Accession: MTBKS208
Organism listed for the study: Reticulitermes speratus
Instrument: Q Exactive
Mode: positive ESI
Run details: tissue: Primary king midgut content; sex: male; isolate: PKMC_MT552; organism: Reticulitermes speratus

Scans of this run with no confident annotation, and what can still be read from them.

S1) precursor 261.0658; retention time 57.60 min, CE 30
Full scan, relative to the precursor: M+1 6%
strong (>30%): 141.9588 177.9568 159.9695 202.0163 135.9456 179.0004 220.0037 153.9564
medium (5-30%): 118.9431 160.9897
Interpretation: Probably not a sample metabolite as such: iron adduct ion, FeC9H19NO4+.

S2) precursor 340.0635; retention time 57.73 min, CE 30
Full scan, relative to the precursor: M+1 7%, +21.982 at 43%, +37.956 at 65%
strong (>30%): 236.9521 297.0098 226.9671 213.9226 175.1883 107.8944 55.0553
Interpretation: Likely inorganic or metal-containing ion.

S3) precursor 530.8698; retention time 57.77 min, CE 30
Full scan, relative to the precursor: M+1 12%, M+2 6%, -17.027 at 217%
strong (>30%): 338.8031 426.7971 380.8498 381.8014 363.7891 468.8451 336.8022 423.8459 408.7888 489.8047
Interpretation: Likely inorganic or metal-containing ion.
